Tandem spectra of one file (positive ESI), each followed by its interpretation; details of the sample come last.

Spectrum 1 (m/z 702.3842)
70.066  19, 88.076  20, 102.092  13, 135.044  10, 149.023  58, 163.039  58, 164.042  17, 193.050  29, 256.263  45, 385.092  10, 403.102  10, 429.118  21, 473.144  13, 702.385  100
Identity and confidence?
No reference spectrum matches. Formula candidates: C38H56NO11+, score 0.39. Low-mass fragments fit 102.092 C5H12NO+, 88.076 C4H10NO+, 70.066 C4H8N+. Possible markers: 70.066 (proline immonium). Energy setting: 27.5.

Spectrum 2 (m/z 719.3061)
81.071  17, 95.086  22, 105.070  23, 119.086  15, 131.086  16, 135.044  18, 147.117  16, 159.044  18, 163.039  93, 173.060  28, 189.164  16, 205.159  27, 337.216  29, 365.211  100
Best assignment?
Best ion formula, uncertain: C40H47O12+. Energy setting: 27.5.
Assigned peaks: 81.071 C6H9+ | 95.086 C7H11+ | 105.070 C8H9+ | 119.086 C9H11+ | 131.086 C10H11+ | 135.044 C8H7O2+ | 147.117 C11H15+ | 159.044 C10H7O2+ | 163.039 C9H7O3+ | 173.060 C11H9O2+ | 189.164 C14H21+ | 205.159 C14H21O+ | 337.216 C23H29O2+ | 365.211 C24H29O3+

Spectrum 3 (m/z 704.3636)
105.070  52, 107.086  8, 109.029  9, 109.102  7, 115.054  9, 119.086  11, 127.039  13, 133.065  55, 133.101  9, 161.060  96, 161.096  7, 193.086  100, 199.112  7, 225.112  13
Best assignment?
Ion C37H54NO12+, likely [M+NH4]+ of C37H50O12; structure open. Energy setting: 27.5.
Assigned peaks: 105.070 C8H9+ | 107.086 C8H11+ | 109.029 C6H5O2+ | 109.102 C8H13+ | 115.054 C9H7+ | 119.086 C9H11+ | 127.039 C6H7O3+ | 133.065 C9H9O+ | 133.101 C10H13+ | 161.060 C10H9O2+ | 161.096 C11H13O+ | 193.086 C11H13O3+ | 199.112 C14H15O+ | 225.112 C12H17O4+

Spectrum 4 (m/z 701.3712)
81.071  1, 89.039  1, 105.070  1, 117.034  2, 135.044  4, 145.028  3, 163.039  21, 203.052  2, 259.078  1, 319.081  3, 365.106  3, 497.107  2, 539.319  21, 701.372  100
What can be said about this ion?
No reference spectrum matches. Formula: undetermined. Precursor loses C6H10O5 to 539.319. Low-mass fragments fit 105.070 C8H9+, 89.039 C7H5+, 81.071 C6H9+. Energy setting: 27.5.

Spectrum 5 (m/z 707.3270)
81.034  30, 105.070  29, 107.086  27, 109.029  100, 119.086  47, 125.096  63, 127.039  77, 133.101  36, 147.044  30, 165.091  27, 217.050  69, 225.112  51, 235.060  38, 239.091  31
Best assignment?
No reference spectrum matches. Formula candidates: C36H51O14+, score 0.72. Top candidate: [M+H]+ of C36H50O14. Under C36H51O14+: fragments: 239.091 C12H15O5+, 235.060 C12H11O5+, 225.112 C12H17O4+, 217.050 C12H9O4+, 165.091 C10H13O2+, 147.044 C9H7O2+, 133.101 C10H13+, 127.039 C6H7O3+, 125.096 C8H13O+, 119.086 C9H11+, 109.029 C6H5O2+, 107.086 C8H11+, 105.070 C8H9+, 81.034 C5H5O+. Energy setting: 27.5.

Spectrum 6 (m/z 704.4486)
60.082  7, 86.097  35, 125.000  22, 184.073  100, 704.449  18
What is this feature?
Tentatively the lipid PC 28:3;O2 (C36H66NO10P, [M+H]+). Energy setting: 27.5.
Assigned peaks: 60.082 C3H10N+ | 86.097 C5H12N+ | 125.000 C2H6O4P+ | 184.073 C5H15NO4P+ | 704.449 C36H67NO10P+ precursor

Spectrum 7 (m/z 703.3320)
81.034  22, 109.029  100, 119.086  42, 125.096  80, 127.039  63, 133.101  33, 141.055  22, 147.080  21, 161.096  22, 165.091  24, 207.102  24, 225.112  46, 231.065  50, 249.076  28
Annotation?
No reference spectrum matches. Formula candidates: C37H51O13+, score 0.78. Top candidate: [M+H]+ of C37H50O13. Under C37H51O13+: peaks explained: 249.076 C13H13O5+, 231.065 C13H11O4+, 225.112 C12H17O4+, 207.102 C12H15O3+, 165.091 C10H13O2+, 161.096 C11H13O+, 147.080 C10H11O+, 141.055 C7H9O3+, 133.101 C10H13+, 127.039 C6H7O3+, 125.096 C8H13O+, 119.086 C9H11+, 109.029 C6H5O2+, 81.034 C5H5O+. Energy setting: 27.5.

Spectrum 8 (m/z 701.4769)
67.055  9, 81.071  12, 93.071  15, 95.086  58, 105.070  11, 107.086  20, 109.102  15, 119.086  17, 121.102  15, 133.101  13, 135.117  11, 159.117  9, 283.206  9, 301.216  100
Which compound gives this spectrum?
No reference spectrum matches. Formula candidates: C45H65O6+, score 0.47; C38H70O9P+, score 0.30. Low-mass fragments fit 159.117 C12H15+, 135.117 C10H15+, 133.101 C10H13+, 121.102 C9H13+, 119.086 C9H11+, 109.102 C8H13+, 107.086 C8H11+, 105.070 C8H9+, 95.086 C7H11+, 93.071 C7H9+, 81.071 C6H9+. Energy setting: 27.5.

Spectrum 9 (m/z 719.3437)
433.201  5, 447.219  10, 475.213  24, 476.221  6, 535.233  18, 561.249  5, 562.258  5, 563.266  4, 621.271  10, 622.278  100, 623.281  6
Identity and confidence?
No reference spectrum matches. Formula candidates: C42H47N4O7+, score 0.17. Energy setting: 27.5.

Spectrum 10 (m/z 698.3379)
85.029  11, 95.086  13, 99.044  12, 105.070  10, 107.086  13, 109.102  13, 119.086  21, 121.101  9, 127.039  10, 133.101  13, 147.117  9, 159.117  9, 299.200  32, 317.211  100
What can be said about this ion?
Best ion formula, uncertain: C34H52NO14+. Energy setting: 27.5.
Assigned peaks: 85.029 C4H5O2+ | 95.086 C7H11+ | 99.044 C5H7O2+ | 105.070 C8H9+ | 107.086 C8H11+ | 109.102 C8H13+ | 119.086 C9H11+ | 121.101 C9H13+ | 127.039 C6H7O3+ | 133.101 C10H13+ | 147.117 C11H15+ | 159.117 C12H15+ | 299.200 C20H27O2+ | 317.211 C20H29O3+

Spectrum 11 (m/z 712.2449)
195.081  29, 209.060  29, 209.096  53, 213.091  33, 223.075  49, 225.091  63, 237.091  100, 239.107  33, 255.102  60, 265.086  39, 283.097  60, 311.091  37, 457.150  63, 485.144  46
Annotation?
Ion C32H42NO17+, likely [M+NH4]+ of C32H38O17; structure open. Energy setting: 27.5.
Assigned peaks: 195.081 C14H11O+ | 209.060 C14H9O2+ | 209.096 C15H13O+ | 213.091 C14H13O2+ | 223.075 C15H11O2+ | 225.091 C15H13O2+ | 237.091 C16H13O2+ | 239.107 C16H15O2+ | 255.102 C16H15O3+ | 265.086 C17H13O3+ | 283.097 C17H15O4+ | 311.091 C18H15O5+ | 457.150 C24H25O9+ | 485.144 C25H25O10+

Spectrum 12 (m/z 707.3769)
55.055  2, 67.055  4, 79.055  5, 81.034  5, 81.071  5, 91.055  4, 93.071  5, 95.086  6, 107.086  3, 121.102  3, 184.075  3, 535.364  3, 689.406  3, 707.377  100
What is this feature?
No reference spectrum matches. Formula: undetermined. Low-mass fragments fit 121.102 C9H13+, 107.086 C8H11+, 95.086 C7H11+, 93.071 C7H9+, 91.055 C7H7+, 81.071 C6H9+, 79.055 C6H7+. Possible markers: 91.055 (benzyl or tropylium). Energy setting: 27.5.

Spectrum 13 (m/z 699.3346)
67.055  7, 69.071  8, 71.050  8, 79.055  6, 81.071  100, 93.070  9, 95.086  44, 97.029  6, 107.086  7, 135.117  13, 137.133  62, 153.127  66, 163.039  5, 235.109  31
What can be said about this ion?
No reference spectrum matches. Formula candidates: C36H52NaO12+, score 0.25. Low-mass fragments fit 153.127 C10H17O+, 137.133 C10H17+, 135.117 C10H15+, 107.086 C8H11+, 97.029 C5H5O2+, 95.086 C7H11+, 93.070 C7H9+, 81.071 C6H9+, 79.055 C6H7+, 71.050 C4H7O+, 69.071 C5H9+. Energy setting: 27.5.

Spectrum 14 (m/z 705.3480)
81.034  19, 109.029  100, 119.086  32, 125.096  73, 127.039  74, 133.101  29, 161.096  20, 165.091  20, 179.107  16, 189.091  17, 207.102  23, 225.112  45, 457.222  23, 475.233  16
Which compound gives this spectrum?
Best ion formula, uncertain: C37H53O13+. Energy setting: 27.5.
Structure candidates for C37H52O13 [M+H]+, most likely first: CC(=O)OCC1OC(OC2CCC3(C)C(CCC4C3CCC3(C)C(C5=CC(=O)OC5)CCC43O)C2)C(OC(C)=O)C(OC(C)=O)C1OC(C)=O (14%) | not listed (86%)
Assigned peaks: 81.034 C5H5O+ | 109.029 C6H5O2+ | 119.086 C9H11+ | 125.096 C8H13O+ | 127.039 C6H7O3+ | 133.101 C10H13+ | 161.096 C11H13O+ | 165.091 C10H13O2+ | 179.107 C11H15O2+ | 189.091 C12H13O2+ | 207.102 C12H15O3+ | 225.112 C12H17O4+ | 457.222 C26H33O7+ | 475.233 C26H35O8+

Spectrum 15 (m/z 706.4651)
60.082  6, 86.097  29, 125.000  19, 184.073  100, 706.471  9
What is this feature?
The ion is C36H69NO10P+. Likely class: Glycerophospholipids. Energy setting: 27.5.
Assigned peaks: 60.082 C3H10N+ | 86.097 C5H12N+ | 125.000 C2H6O4P+ | 184.073 C5H15NO4P+ | 706.471 C36H69NO10P+ precursor

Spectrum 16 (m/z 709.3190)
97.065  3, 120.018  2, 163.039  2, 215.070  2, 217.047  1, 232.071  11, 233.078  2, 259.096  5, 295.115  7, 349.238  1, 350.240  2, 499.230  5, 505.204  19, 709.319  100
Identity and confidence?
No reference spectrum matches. Formula candidates: C37H50NaO12+, score 0.15. Low-mass fragments fit 97.065 C6H9O+. Energy setting: 27.5.

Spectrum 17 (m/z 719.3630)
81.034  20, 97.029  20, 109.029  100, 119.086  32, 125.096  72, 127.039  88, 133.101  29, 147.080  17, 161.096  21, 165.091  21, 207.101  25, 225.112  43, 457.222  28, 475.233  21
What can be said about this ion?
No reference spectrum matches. Formula candidates: C38H55O13+, score 0.58. Top candidate: [M+H]+ of C38H54O13. Under C38H55O13+: assigned ions: 475.233 C26H35O8+, 457.222 C26H33O7+, 225.112 C12H17O4+, 207.101 C12H15O3+, 165.091 C10H13O2+, 161.096 C11H13O+, 147.080 C10H11O+, 133.101 C10H13+, 127.039 C6H7O3+, 125.096 C8H13O+, 119.086 C9H11+, 109.029 C6H5O2+, 97.029 C5H5O2+, 81.034 C5H5O+. Energy setting: 27.5.

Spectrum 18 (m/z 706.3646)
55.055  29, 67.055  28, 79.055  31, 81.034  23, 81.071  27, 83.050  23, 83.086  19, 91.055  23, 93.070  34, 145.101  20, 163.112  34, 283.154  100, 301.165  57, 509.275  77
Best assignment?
Tentatively the lipid MGDG 24:5;O5 (C33H52O15, [M+NH4]+). Energy setting: 27.5.
Assigned peaks: 55.055 C4H7+ | 67.055 C5H7+ | 79.055 C6H7+ | 81.034 C5H5O+ | 81.071 C6H9+ | 83.050 C5H7O+ | 83.086 C6H11+ | 91.055 C7H7+ | 93.070 C7H9+ | 145.101 C11H13+ | 163.112 C11H15O+ | 283.154 C15H23O5+ | 301.165 C15H25O6+ | 509.275 C27H41O9+

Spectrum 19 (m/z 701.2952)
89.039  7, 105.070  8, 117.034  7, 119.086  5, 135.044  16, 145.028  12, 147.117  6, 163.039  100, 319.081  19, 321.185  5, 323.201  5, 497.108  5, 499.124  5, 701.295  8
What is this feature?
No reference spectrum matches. Formula candidates: C40H45O11+, score 0.60. Top candidate: [M+H]+ of C40H44O11. Under C40H45O11+: peaks explained: 499.124 C25H23O11+, 497.108 C25H21O11+, 323.201 C22H27O2+, 321.185 C22H25O2+, 319.081 C16H15O7+, 163.039 C9H7O3+, 147.117 C11H15+, 145.028 C9H5O2+, 135.044 C8H7O2+, 119.086 C9H11+, 117.034 C8H5O+, 105.070 C8H9+, 89.039 C7H5+. Energy setting: 27.5.

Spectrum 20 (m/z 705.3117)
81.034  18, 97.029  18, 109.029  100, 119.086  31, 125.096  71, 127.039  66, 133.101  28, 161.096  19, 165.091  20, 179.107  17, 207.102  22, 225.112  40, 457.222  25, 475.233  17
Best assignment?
Best ion formula, uncertain: C36H49O14+. Energy setting: 27.5.
Assigned peaks: 81.034 C5H5O+ | 97.029 C5H5O2+ | 109.029 C6H5O2+ | 119.086 C9H11+ | 125.096 C8H13O+ | 127.039 C6H7O3+ | 133.101 C10H13+ | 161.096 C11H13O+ | 165.091 C10H13O2+ | 179.107 C11H15O2+ | 207.102 C12H15O3+ | 225.112 C12H17O4+ | 457.222 C26H33O7+ | 475.233 C26H35O8+

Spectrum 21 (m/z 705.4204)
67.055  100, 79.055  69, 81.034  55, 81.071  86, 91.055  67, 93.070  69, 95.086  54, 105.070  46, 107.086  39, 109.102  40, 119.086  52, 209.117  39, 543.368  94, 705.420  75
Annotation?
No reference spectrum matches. Formula: undetermined. Precursor loses C6H10O5 to 543.368. Low-mass fragments fit 119.086 C9H11+, 109.102 C8H13+, 107.086 C8H11+, 105.070 C8H9+, 95.086 C7H11+, 93.070 C7H9+, 91.055 C7H7+, 81.071 C6H9+, 81.034 C5H5O+, 79.055 C6H7+. Possible markers: 91.055 (benzyl or tropylium). Energy setting: 27.5.

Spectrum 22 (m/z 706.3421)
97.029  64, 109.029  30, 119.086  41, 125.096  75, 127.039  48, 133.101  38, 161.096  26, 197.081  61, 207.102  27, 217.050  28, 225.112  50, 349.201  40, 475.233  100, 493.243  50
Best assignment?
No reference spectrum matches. Formula candidates: C29H57NO16P+, score 0.15; C36H52NO13+, score 0.14. Low-mass fragments fit 133.101 C10H13+, 127.039 C6H7O3+, 125.096 C8H13O+, 119.086 C9H11+, 109.029 C6H5O2+, 97.029 C5H5O2+. Energy setting: 27.5.

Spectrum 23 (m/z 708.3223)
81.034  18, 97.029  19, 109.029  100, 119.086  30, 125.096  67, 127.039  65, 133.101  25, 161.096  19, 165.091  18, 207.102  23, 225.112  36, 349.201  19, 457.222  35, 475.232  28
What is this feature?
Best ion formula, uncertain: C35H50NO14+. Energy setting: 27.5.
Assigned peaks: 81.034 C5H5O+ | 97.029 C5H5O2+ | 109.029 C6H5O2+ | 119.086 C9H11+ | 125.096 C8H13O+ | 127.039 C6H7O3+ | 133.101 C10H13+ | 161.096 C11H13O+ | 165.091 C10H13O2+ | 207.102 C12H15O3+ | 225.112 C12H17O4+ | 349.201 C20H29O5+ | 457.222 C26H33O7+ | 475.232 C26H35O8+

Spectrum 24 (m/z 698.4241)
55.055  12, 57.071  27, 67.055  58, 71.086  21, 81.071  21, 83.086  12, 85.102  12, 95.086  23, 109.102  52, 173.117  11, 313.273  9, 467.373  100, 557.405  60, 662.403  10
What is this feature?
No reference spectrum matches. Formula: undetermined. Precursor loses C2H8NO4P to 557.405. Low-mass fragments fit 173.117 C9H17O3+, 109.102 C8H13+, 95.086 C7H11+, 85.102 C6H13+, 83.086 C6H11+, 81.071 C6H9+, 71.086 C5H11+. Energy setting: 27.5.

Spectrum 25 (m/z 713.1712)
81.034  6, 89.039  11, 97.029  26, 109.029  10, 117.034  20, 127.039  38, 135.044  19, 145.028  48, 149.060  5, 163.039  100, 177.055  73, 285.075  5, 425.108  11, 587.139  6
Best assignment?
Best ion formula, uncertain: C34H33O17+. Energy setting: 27.5.
Assigned peaks: 81.034 C5H5O+ | 89.039 C7H5+ | 97.029 C5H5O2+ | 109.029 C6H5O2+ | 117.034 C8H5O+ | 127.039 C6H7O3+ | 135.044 C8H7O2+ | 145.028 C9H5O2+ | 149.060 C9H9O2+ | 163.039 C9H7O3+ | 177.055 C10H9O3+ | 285.075 C16H13O5+ | 425.108 C19H21O11+ | 587.139 C28H27O14+

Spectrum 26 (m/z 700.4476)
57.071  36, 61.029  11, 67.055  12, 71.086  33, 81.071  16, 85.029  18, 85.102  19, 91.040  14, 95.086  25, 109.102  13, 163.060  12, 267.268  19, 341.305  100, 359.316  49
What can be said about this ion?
Best ion formula, uncertain: C33H66NO14+. Energy setting: 27.5.
Assigned peaks: 57.071 C4H9+ | 61.029 C2H5O2+ | 67.055 C5H7+ | 71.086 C5H11+ | 81.071 C6H9+ | 85.029 C4H5O2+ | 85.102 C6H13+ | 91.040 C3H7O3+ | 95.086 C7H11+ | 109.102 C8H13+ | 163.060 C6H11O5+ | 267.268 C18H35O+ | 341.305 C21H41O3+ | 359.316 C21H43O4+

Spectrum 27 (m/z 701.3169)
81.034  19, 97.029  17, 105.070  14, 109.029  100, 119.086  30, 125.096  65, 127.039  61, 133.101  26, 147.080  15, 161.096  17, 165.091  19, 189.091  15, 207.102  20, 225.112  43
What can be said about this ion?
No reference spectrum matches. Formula candidates: C37H49O13+, score 0.79. Top candidate: [M+H]+ of C37H48O13. Under C37H49O13+: assigned ions: 225.112 C12H17O4+, 207.102 C12H15O3+, 189.091 C12H13O2+, 165.091 C10H13O2+, 161.096 C11H13O+, 147.080 C10H11O+, 133.101 C10H13+, 127.039 C6H7O3+, 125.096 C8H13O+, 119.086 C9H11+, 109.029 C6H5O2+, 105.070 C8H9+, 97.029 C5H5O2+, 81.034 C5H5O+. Energy setting: 27.5.

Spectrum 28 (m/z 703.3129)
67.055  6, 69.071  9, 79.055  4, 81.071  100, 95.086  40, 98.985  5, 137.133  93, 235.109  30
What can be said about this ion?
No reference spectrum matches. Formula: undetermined. Low-mass fragments fit 137.133 C10H17+, 95.086 C7H11+, 81.071 C6H9+, 67.055 C5H7+. Energy setting: 27.5.

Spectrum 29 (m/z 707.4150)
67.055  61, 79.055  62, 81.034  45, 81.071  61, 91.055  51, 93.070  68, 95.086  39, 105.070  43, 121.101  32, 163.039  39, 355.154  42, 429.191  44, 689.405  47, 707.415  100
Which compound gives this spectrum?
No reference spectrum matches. Formula candidates: C42H59O9+, score 0.79; C35H64O12P+, score 0.16. Top candidate: [M+H]+ of C42H58O9. Under C42H59O9+: main product ions: 689.405 C42H57O8+, 429.191 C24H29O7+, 355.154 C21H23O5+, 163.039 C9H7O3+, 121.101 C9H13+, 105.070 C8H9+, 95.086 C7H11+, 93.070 C7H9+, 91.055 C7H7+, 81.071 C6H9+, 81.034 C5H5O+, 79.055 C6H7+, 67.055 C5H7+. Precursor loses H2O to 689.405. Energy setting: 27.5.

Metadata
Study organism: Solidago canadensis
Mass spectrometer: Q Exactive
Project: Reference metabolome of Solidago canadensis, several tissues, redundant spectra removed
